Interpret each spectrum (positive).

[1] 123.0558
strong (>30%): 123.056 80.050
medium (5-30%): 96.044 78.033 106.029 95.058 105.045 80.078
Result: [M+H]+ of C6H6N2O, probably Nicotinamide, NC(=O)c1cccnc1. Likely class: Pyridines and derivatives. Retention 3.9 min.
Ranked candidates for C6H6N2O [M+H]+: Nicotinamide, NC(=O)c1cccnc1: 0.88; none of these: 0.12
Annotated peaks: 78.033 = C5H4N+; 80.050 = C5H6N+; 96.044 = C5H6NO+; 105.045 = C6H5N2+; 106.029 = C6H4NO+; 123.056 = C6H7N2O+ (precursor)

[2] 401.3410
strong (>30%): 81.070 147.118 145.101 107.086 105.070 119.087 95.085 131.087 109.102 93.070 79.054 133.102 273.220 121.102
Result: Low-mass fragments fit 133.102 C10H13+, 121.102 C9H13+. Candidate ion formulas, none certain: C22H45N2O4+, score 0.20. Retention 3.9 min.

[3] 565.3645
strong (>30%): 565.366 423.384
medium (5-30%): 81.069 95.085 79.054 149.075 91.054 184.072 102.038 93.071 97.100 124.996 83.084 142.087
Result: Likely formula C29H54N2O5S ([M+Na]+, ion C29H54N2NaO5S+). This ion alone may not settle the call. Retention 3.9 min.
Annotated peaks: 79.054 = C6H7+; 83.084 = C6H11+; 91.054 = C7H7+; 93.071 = C7H9+; 97.100 = C7H13+; 102.038 = C4H8NS+; 142.087 = C7H12NO2+; 149.075 = C5H13N2OS+; 565.366 = C29H54N2NaO5S+ (precursor)

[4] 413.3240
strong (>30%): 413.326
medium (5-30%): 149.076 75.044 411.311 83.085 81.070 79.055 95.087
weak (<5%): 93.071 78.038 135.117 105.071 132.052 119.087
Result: Low-mass fragments fit 95.087 C7H11+, 93.071 C7H9+, 83.085 C6H11+, 75.044 C3H7O2+. Retention 3.9 min.

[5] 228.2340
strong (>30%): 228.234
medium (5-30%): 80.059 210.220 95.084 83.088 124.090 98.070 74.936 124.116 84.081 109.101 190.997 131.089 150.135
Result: Best ion formula, uncertain: C14H30NO+. This scan alone may not settle the call. Retention 4.1 min.

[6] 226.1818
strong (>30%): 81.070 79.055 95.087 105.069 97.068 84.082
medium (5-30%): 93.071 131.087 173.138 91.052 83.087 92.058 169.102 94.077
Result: Best ion formula, uncertain: C13H24NO2+. Retention 4.1 min.
Annotated peaks: 79.055 = C6H7+; 81.070 = C6H9+; 83.087 = C6H11+; 84.082 = C5H10N+; 93.071 = C7H9+; 95.087 = C7H11+; 105.069 = C8H9+; 131.087 = C10H11+

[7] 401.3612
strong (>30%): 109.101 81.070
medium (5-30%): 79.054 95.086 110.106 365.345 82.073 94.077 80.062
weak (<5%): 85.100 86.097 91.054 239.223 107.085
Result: Likely formula C24H48O4 ([M+H]+, ion C24H49O4+). Likely class: Fatty Acyls. Retention 4.2 min.
Annotated peaks: 79.054 = C6H7+; 81.070 = C6H9+; 85.100 = C6H13+; 95.086 = C7H11+; 109.101 = C8H13+; 365.345 = C24H45O2+

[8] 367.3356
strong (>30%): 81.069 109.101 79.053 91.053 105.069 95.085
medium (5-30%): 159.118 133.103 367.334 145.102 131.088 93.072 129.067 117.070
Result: Best ion formula, uncertain: C27H43+. Likely class: Steroids and steroid derivatives. Retention 4.2 min.
Ranked candidates for C27H46O2 [M+H-2H2O]+: 25-Hydroxycholesterol, CC(CCCC(C)(C)O)C1CCC2C3CC=C4CC(O)CCC4(C)C3CCC12C: 0.07; cholest-5-ene-3beta,24-diol, CC(C)C(O)CCC(C)C1CCC2C3CC=C4CC(O)CCC4(C)C3CCC12C: 0.06; 4beta-hydroxy-cholesterol (LMST01010014), CC(C)CCCC(C)C1CCC2C3CC=C4C(O)C(O)CCC4(C)C3CCC12C: 0.05; none of these: 0.82
Annotated peaks: 79.053 = C6H7+; 81.069 = C6H9+; 91.053 = C7H7+; 93.072 = C7H9+; 95.085 = C7H11+; 105.069 = C8H9+; 109.101 = C8H13+; 117.070 = C9H9+; 145.102 = C11H13+; 159.118 = C12H15+; 367.334 = C27H43+ (precursor)

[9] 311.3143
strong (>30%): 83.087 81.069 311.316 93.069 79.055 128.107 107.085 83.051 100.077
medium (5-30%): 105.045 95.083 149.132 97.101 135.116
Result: Low-mass fragments fit 97.101 C7H13+, 83.087 C6H11+, 79.055 C6H7+. Retention 4.2 min.

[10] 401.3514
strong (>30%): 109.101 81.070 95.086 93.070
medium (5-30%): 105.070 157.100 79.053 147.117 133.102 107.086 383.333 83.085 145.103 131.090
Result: Low-mass fragments fit 107.086 C8H11+, 83.085 C6H11+. Candidate ion formulas, none certain: C26H45N2O+, score 0.43. Retention 4.3 min.

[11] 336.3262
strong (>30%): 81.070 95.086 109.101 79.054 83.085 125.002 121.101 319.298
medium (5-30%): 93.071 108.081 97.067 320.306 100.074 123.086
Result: Ion formula C22H42NO+; adduct and structure open. This scan alone may not settle the call. Retention 4.4 min.
Annotated peaks: 79.054 = C6H7+; 81.070 = C6H9+; 83.085 = C6H11+; 93.071 = C7H9+; 95.086 = C7H11+; 97.067 = C6H9O+; 108.081 = C7H10N+; 109.101 = C8H13+; 121.101 = C9H13+; 319.298 = C22H39O+

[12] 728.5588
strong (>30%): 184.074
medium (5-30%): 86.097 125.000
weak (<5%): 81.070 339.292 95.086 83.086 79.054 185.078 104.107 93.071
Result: Best ion formula, uncertain: C41H79NO7P+. Likely class: Glycerophospholipids. Retention 4.6 min.
Annotated peaks: 86.097 = C5H12N+

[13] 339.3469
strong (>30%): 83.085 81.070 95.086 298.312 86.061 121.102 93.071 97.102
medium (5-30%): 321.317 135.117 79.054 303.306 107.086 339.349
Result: Candidate ion formulas, none certain: C20H43N4+, score 0.79. Top candidate: [M+H]+ of C20H42N4. Assuming C20H43N4+: assigned ions: 135.117 C10H15+, 121.102 C9H13+, 107.086 C8H11+, 97.102 C7H13+, 95.086 C7H11+, 93.071 C7H9+, 83.085 C6H11+, 81.070 C6H9+, 79.054 C6H7+. Retention 4.7 min.

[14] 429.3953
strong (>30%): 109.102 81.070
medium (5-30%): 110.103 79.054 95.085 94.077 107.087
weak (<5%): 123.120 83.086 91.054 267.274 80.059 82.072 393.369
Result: Best ion formula, uncertain: C26H53O4+. This scan alone may not settle the call. Retention 4.7 min.
Annotated peaks: 79.054 = C6H7+; 81.070 = C6H9+; 83.086 = C6H11+; 95.085 = C7H11+; 107.087 = C8H11+; 109.102 = C8H13+

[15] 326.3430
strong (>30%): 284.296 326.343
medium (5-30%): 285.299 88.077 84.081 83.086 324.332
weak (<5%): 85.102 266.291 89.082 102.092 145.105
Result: Likely formula C21H43NO ([M+H]+, ion C21H44NO+). Retention 4.7 min.
Ranked candidates for C21H43NO [M+H]+: N-propyloctadecanamide, CCCCCCCCCCCCCCCCCC(=O)NCCC: 0.20; none of these: 0.80
Annotated peaks: 83.086 = C6H11+; 84.081 = C5H10N+; 85.102 = C6H13+; 88.077 = C4H10NO+; 284.296 = C18H38NO+; 326.343 = C21H44NO+ (precursor)

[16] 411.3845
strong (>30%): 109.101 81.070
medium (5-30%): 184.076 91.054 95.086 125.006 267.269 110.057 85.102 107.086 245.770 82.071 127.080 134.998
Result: Best ion formula, uncertain: C26H51O3+. Retention 4.7 min.
Annotated peaks: 81.070 = C6H9+; 85.102 = C6H13+; 91.054 = C7H7+; 95.086 = C7H11+; 107.086 = C8H11+; 109.101 = C8H13+; 267.269 = C18H35O+

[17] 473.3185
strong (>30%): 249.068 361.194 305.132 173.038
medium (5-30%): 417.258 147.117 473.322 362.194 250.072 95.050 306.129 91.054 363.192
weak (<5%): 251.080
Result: Likely formula C29H45O3P ([M+H]+, ion C29H46O3P+). Retention 5.1 min.
Ranked candidates for C29H45O3P [M+H]+: CC(C)(C)c1ccc(OP(C)(=O)Oc2ccc(C(C)(C)C)cc2C(C)(C)C)c(C(C)(C)C)c1: 0.25; bis(2,4-ditert-butylphenyl) methyl phosphite, COP(Oc1ccc(C(C)(C)C)cc1C(C)(C)C)Oc1ccc(C(C)(C)C)cc1C(C)(C)C: 0.14; Cc1cc(C(C)(C)C)c(OP(O)Oc2ccc(C(C)(C)C)cc2C(C)(C)C)c(C(C)(C)C)c1: 0.11; none of these: 0.50
Annotated peaks: 91.054 = C7H7+; 147.117 = C11H15+; 305.132 = C17H22O3P+; 361.194 = C21H30O3P+; 417.258 = C25H38O3P+; 473.322 = C29H46O3P+ (precursor)

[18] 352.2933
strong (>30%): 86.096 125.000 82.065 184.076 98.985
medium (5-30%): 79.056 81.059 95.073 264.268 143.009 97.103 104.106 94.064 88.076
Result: Low-mass fragments fit 104.106 C5H14NO+, 97.103 C7H13+, 88.076 C4H10NO+, 86.096 C5H12N+, 79.056 C6H7+. Retention 5.2 min.

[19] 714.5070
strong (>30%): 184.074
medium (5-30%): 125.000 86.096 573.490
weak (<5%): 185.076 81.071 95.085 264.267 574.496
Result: Best ion formula, uncertain: C39H73NO8P+. Retention 5.5 min.
Annotated peaks: 81.071 = C6H9+; 86.096 = C5H12N+; 95.085 = C7H11+; 573.490 = C37H65O4+

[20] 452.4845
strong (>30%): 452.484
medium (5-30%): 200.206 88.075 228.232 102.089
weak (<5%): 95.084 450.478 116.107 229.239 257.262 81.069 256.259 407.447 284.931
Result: Best ion formula, uncertain: C30H62NO+. This scan alone may not settle the call. Retention 6.5 min.

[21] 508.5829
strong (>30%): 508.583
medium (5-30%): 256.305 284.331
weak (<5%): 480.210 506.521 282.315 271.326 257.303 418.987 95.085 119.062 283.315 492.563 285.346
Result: Best ion formula, uncertain: C35H74N+. This scan alone may not settle the call. Retention 6.8 min.

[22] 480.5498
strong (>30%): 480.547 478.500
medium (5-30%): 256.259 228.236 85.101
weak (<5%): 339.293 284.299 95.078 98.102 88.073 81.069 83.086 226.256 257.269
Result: Low-mass fragments fit 85.101 C6H13+, 83.086 C6H11+. Retention 6.8 min.

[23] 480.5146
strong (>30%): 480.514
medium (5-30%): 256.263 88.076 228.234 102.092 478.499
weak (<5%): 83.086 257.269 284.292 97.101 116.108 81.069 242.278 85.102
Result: Likely formula C32H65NO ([M+H]+, ion C32H66NO+). Likely class: Fatty Acyls. Retention 6.9 min.
Ranked candidates for C32H65NO [M+H]+: N-hexadecylhexadecanamide, CCCCCCCCCCCCCCCCNC(=O)CCCCCCCCCCCCCCC: 0.30; N-octadecyltetradecanamide, CCCCCCCCCCCCCCCCCCNC(=O)CCCCCCCCCCCCC: 0.29; N-tetradecyloctadecanamide, CCCCCCCCCCCCCCCCCC(=O)NCCCCCCCCCCCCCC: 0.03; none of these: 0.38
Annotated peaks: 81.069 = C6H9+; 83.086 = C6H11+; 85.102 = C6H13+; 88.076 = C4H10NO+; 97.101 = C7H13+; 102.092 = C5H12NO+; 116.108 = C6H14NO+; 228.234 = C14H30NO+; 256.263 = C16H34NO+; 480.514 = C32H66NO+ (precursor)

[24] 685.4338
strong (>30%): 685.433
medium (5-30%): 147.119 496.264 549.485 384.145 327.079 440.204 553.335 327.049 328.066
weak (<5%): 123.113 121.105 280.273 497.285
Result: Unassigned. Retention 7.0 min.

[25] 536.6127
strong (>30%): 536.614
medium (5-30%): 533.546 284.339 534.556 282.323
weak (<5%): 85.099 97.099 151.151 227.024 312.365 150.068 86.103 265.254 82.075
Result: Best ion formula, uncertain: C37H78N+. This scan alone may not settle the call. Retention 7.4 min.

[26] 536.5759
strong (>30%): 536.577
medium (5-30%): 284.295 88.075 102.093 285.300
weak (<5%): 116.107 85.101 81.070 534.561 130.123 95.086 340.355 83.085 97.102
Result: [M+H]+ of C36H73NO; a weak lead is N-octadecyloctadecanamide, CCCCCCCCCCCCCCCCCCNC(=O)CCCCCCCCCCCCCCCCC or something close to it. Likely class: Fatty Acyls. Retention 7.8 min.
Ranked candidates for C36H73NO [M+H]+: N-octadecyloctadecanamide, CCCCCCCCCCCCCCCCCCNC(=O)CCCCCCCCCCCCCCCCC: 0.51; CCCCCCCCCCCCCCCCCCNC(=O)CCCCCCCCCCCCCCC(C)C (in silico): 0.03; none of these: 0.46
Annotated peaks: 81.070 = C6H9+; 83.085 = C6H11+; 85.101 = C6H13+; 88.075 = C4H10NO+; 95.086 = C7H11+; 102.093 = C5H12NO+; 116.107 = C6H14NO+; 130.123 = C7H16NO+; 284.295 = C18H38NO+; 340.355 = C22H46NO+; 536.577 = C36H74NO+ (precursor)

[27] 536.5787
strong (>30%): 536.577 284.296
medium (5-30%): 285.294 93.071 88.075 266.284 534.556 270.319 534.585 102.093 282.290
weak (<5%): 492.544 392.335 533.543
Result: Likely formula C36H73NO ([M+H]+, ion C36H74NO+). Retention 8.5 min.
Ranked candidates for C36H73NO [M+H]+: N-octadecyloctadecanamide, CCCCCCCCCCCCCCCCCCNC(=O)CCCCCCCCCCCCCCCCC: 0.43; 16-methyl-N-(16-methylheptadecyl)heptadecanamide, CC(C)CCCCCCCCCCCCCCCNC(=O)CCCCCCCCCCCCCCC(C)C: 0.04; none of these: 0.53
Annotated peaks: 88.075 = C4H10NO+; 93.071 = C7H9+; 102.093 = C5H12NO+; 266.284 = C18H36N+; 270.319 = C18H40N+; 284.296 = C18H38NO+; 536.577 = C36H74NO+ (precursor)

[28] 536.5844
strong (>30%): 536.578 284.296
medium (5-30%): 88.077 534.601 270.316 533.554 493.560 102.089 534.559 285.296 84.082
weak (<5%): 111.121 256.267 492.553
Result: Low-mass fragments fit 88.077 C4H10NO+, 84.082 C5H10N+. Often a marker: 84.082 (lysine or pipecolate immonium); isomers are possible. Retention 8.5 min.

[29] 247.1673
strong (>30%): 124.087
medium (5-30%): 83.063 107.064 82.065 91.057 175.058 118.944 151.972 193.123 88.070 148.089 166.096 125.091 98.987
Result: Best ion formula, uncertain: C12H19N6+. Retention 8.8 min.
Annotated peaks: 82.065 = C5H8N+; 124.087 = C6H10N3+; 148.089 = C8H10N3+

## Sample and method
Species: Mus musculus
Instrument: maXis
Project: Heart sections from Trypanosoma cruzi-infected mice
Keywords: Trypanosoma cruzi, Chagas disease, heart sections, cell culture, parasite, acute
